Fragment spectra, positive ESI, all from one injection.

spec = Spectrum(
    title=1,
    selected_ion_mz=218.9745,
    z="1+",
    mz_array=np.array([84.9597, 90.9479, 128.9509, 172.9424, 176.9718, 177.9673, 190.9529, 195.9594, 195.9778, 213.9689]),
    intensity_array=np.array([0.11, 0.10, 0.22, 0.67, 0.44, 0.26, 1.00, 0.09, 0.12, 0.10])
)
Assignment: Likely inorganic or metal-containing ion. Elutes at 2.4 min.

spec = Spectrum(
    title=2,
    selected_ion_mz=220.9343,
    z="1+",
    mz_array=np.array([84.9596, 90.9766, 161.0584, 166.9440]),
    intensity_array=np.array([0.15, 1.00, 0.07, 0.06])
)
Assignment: Likely inorganic or metal-containing ion. Elutes at 3.0 min.

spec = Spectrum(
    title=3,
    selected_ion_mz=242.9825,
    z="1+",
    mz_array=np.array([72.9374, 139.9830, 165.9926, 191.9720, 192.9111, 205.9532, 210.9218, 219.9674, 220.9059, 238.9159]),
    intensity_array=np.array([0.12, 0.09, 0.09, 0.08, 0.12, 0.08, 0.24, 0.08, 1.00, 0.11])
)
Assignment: Likely inorganic or metal-containing ion. Elutes at 1.9 min.

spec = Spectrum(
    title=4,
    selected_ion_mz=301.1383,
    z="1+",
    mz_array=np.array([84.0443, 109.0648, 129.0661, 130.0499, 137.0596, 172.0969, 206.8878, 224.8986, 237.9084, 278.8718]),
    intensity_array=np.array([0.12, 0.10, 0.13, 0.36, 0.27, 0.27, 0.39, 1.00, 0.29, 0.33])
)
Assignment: Neutral losses: C5H7NO3 to 172.0969. Small ions: 172.0969 C8H14NO3+, 130.0499 C5H8NO3+, 129.0661 C5H9N2O2+, 109.0648 C7H9O+, 84.0443 C4H6NO+. Elutes at 1.9 min.

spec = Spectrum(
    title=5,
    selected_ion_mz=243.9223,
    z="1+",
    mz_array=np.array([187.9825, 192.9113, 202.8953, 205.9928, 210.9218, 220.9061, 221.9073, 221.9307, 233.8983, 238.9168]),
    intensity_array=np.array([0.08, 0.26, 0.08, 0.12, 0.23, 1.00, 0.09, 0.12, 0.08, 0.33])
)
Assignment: Likely inorganic or metal-containing ion. Elutes at 2.7 min.

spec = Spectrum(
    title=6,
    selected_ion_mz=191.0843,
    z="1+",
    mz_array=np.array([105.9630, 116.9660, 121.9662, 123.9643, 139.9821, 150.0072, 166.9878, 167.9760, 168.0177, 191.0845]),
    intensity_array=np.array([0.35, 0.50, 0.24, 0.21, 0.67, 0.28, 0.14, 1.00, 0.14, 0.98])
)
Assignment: Not annotated. Elutes at 2.8 min.

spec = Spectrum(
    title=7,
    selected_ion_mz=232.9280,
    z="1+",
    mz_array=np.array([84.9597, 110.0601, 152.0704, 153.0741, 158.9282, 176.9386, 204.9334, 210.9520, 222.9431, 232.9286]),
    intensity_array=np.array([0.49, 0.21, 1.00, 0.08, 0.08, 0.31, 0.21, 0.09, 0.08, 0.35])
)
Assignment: Neutral losses: CO to 204.9334. Elutes at 3.1 min.

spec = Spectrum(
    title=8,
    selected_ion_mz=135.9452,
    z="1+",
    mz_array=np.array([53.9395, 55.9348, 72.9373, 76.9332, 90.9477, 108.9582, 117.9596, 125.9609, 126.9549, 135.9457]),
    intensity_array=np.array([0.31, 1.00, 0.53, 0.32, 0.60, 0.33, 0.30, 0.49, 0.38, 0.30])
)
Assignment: Likely inorganic or metal-containing ion. Elutes at 1.7 min.

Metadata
Sample origin: Homo sapiens
Instrument: Q Exactive
Preparation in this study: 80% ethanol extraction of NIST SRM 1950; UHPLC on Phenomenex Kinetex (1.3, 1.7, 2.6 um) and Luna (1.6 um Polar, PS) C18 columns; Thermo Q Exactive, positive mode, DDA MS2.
Dose: dilution factor 1
Method: Luna 1.6 um C18 PS
Material: serum (NIST SRM 1950)
Extract: 80% ethanol
Study: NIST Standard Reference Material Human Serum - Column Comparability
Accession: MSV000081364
